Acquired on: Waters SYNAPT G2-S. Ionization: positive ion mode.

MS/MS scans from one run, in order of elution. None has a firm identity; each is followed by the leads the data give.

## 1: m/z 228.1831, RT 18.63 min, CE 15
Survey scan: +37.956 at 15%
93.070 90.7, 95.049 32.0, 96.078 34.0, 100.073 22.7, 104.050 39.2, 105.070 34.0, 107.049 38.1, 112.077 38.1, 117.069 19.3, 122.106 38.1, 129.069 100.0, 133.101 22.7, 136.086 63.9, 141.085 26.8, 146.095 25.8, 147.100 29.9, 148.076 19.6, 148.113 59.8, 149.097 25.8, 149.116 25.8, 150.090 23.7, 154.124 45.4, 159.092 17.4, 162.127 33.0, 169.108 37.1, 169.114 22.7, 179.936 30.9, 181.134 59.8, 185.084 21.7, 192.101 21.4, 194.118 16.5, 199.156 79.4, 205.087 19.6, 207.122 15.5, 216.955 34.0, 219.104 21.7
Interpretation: Mass differences fit C3H9N to 169.108. Low-mass fragments fit 154.124 C9H16NO+. No confident formula. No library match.

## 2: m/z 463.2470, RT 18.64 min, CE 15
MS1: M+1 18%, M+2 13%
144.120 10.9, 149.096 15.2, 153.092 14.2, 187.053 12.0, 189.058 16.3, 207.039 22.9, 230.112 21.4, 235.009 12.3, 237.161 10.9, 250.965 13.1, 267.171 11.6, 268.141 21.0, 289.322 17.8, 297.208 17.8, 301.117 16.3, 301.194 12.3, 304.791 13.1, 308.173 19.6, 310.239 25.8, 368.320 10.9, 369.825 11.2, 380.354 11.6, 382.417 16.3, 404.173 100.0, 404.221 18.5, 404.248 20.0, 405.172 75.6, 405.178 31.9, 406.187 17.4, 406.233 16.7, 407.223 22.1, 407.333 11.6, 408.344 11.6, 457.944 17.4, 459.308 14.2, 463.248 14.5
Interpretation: Mass differences fit C3H9N to 404.173, C6H10O5 to 301.194. No confident formula. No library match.

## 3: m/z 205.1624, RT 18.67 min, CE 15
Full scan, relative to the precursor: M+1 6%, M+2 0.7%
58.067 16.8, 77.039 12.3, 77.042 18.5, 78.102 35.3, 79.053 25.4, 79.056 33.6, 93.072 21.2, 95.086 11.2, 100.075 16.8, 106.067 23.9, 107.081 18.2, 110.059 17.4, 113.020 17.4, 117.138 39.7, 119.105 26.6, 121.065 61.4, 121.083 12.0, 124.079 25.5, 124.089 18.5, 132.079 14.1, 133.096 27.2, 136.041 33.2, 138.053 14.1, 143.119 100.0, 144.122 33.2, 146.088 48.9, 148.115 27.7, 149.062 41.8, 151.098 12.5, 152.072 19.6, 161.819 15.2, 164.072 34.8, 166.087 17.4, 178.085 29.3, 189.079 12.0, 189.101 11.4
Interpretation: Mass differences fit C3H9N to 146.088. No confident formula. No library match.

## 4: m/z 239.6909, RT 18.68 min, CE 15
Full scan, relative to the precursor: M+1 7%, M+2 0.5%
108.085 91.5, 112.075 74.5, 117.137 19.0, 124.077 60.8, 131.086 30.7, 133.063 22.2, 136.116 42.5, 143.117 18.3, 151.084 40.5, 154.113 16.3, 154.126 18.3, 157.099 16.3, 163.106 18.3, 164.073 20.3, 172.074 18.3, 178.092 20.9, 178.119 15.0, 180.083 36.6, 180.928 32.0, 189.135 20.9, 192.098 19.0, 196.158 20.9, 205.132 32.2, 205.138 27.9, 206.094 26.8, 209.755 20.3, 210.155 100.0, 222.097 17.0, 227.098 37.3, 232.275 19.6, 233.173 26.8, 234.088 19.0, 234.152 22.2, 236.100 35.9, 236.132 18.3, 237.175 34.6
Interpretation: No confident formula. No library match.

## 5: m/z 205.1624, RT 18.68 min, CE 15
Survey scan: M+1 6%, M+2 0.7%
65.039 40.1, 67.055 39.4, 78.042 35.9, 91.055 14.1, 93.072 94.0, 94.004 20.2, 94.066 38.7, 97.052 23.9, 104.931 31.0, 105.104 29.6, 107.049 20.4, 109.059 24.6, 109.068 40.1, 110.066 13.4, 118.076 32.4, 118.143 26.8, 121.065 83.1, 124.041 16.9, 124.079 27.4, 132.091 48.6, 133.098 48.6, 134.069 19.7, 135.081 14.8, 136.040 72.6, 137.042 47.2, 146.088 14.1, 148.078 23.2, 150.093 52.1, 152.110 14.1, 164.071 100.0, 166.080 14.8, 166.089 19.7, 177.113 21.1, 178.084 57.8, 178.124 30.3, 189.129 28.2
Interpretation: Mass differences fit C3H9N to 146.088. No confident formula. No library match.

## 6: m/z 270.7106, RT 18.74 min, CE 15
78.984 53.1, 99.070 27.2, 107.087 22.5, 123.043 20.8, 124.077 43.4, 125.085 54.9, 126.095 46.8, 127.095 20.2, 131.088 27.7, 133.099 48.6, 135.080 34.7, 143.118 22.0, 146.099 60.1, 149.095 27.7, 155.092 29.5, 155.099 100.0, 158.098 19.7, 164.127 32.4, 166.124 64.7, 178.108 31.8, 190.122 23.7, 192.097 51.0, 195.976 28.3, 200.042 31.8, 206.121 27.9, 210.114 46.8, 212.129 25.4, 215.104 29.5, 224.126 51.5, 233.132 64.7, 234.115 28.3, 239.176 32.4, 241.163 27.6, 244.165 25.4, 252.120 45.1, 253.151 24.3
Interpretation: No confident formula. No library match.

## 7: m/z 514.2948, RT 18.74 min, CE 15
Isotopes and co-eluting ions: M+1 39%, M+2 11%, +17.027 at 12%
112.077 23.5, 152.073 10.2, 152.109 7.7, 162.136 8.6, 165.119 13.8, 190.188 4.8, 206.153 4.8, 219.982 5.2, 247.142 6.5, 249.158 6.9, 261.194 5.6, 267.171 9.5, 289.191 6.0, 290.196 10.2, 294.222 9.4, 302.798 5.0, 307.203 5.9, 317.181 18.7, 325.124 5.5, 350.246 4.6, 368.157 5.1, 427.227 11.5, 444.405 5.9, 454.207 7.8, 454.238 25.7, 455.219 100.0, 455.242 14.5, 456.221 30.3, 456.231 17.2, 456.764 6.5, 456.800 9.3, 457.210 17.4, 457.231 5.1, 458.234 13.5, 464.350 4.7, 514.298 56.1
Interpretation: Mass differences fit C4H8 to 458.234, C3H9N to 455.219. No confident formula. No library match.

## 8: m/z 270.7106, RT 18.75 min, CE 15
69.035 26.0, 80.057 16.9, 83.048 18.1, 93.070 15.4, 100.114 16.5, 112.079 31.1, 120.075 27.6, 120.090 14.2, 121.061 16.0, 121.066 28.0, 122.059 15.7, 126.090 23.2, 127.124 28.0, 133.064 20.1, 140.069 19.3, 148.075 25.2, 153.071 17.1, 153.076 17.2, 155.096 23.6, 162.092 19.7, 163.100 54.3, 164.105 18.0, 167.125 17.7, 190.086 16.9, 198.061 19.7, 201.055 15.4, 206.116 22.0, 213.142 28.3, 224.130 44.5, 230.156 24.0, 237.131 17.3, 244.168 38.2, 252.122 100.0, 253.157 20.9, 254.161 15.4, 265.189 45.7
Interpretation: Low-mass fragments fit 69.035 C4H5O+. No confident formula. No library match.

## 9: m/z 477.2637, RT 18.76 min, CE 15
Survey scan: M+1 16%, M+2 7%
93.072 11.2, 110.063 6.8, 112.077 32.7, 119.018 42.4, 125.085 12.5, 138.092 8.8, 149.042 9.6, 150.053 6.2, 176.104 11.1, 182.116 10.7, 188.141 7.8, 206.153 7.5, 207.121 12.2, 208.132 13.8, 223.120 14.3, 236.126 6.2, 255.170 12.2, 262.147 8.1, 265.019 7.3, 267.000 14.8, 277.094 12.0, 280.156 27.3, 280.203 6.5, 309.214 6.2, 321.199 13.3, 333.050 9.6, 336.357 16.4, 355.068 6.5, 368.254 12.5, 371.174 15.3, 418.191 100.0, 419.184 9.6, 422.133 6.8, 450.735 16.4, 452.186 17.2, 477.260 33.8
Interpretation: Mass differences fit C3H9N to 418.191. No confident formula. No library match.

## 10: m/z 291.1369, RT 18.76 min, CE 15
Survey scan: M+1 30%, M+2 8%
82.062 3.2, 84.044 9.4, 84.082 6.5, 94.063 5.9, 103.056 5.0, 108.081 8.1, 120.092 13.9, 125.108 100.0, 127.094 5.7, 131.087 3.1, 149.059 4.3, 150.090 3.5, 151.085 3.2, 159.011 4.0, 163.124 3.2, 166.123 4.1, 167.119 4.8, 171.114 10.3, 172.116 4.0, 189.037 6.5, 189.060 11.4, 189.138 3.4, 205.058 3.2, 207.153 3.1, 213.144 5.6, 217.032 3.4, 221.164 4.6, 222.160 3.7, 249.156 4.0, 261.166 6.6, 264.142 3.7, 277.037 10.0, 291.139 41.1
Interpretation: Low-mass fragments fit 125.108 C7H13N2+, 108.081 C7H10N+, 84.082 C5H10N+. No confident formula. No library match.

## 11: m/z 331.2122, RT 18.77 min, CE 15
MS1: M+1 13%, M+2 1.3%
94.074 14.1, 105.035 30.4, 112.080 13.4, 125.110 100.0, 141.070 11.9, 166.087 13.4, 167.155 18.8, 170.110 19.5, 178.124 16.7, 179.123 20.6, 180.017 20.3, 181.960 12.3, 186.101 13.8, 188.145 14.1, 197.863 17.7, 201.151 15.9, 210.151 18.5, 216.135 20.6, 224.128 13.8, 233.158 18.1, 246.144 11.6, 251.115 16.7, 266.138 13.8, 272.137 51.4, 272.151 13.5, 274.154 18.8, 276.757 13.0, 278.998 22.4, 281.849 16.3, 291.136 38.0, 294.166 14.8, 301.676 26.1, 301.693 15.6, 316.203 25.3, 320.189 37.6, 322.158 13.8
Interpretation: Mass differences fit C3H9N to 272.137. Low-mass fragments fit 167.155 C10H19N2+. No confident formula. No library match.

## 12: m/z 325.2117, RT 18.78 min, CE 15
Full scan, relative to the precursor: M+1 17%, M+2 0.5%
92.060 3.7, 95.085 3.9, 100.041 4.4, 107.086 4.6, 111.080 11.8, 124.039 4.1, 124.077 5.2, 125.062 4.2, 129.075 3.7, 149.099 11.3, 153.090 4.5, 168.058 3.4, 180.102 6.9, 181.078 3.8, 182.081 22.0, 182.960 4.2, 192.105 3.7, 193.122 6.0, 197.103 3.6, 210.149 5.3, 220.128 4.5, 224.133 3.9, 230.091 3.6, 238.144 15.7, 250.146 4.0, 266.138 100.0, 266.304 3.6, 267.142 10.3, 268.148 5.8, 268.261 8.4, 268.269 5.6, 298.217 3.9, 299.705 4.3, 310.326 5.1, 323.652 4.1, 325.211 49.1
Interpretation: Mass differences fit C3H9N to 266.138. Tentative formulas, best first: C17H29N2O4+ (59% of fragment height). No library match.

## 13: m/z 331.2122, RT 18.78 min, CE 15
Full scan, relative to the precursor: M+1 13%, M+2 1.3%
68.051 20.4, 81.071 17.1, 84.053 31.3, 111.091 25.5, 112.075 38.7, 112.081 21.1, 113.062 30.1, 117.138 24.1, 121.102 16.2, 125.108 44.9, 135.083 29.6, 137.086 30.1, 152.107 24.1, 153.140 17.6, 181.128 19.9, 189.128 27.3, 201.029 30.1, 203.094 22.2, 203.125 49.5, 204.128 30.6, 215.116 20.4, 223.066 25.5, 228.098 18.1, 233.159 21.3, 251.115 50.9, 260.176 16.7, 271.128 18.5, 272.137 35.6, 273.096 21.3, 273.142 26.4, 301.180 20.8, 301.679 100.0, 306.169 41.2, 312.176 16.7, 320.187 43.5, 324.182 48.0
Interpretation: Mass differences fit C3H9N to 272.137. Low-mass fragments fit 125.108 C7H13N2+, 121.102 C9H13+, 117.138 C6H17N2+, 81.071 C6H9+. No confident formula. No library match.

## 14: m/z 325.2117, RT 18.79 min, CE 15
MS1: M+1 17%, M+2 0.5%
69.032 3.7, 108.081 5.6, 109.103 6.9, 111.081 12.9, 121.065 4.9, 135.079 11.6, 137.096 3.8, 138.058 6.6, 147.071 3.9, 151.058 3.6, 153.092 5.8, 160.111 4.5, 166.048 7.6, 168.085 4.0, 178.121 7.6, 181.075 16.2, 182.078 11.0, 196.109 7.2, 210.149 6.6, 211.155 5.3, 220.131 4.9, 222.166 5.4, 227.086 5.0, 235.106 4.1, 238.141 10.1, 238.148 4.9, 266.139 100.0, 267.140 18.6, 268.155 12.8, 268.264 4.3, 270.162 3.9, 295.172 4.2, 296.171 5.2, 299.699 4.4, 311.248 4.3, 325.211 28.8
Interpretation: Mass differences fit C3H9N to 266.139. Low-mass fragments fit 108.081 C7H10N+. Tentative formulas, best first: C17H29N2O4+ (73% of fragment height). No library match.

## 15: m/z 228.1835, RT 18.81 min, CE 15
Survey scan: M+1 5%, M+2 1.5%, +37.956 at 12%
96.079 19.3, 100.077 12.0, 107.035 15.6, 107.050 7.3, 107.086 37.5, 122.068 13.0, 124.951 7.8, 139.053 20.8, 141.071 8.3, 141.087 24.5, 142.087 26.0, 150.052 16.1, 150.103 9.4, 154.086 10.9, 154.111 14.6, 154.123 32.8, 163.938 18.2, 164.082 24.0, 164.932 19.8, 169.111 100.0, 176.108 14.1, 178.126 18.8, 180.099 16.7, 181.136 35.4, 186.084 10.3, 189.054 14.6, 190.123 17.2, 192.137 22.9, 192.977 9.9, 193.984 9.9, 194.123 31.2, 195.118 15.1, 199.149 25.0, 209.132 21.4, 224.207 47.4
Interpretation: Mass differences fit C3H9N to 169.111. No confident formula. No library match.

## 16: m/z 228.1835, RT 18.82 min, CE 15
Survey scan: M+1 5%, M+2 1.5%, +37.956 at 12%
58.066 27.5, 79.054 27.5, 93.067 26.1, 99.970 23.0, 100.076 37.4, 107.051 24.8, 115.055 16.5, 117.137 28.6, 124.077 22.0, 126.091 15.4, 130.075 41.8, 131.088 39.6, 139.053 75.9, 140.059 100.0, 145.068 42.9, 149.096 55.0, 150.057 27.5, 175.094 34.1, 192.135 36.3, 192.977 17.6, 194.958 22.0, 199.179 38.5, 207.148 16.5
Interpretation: No confident formula. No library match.
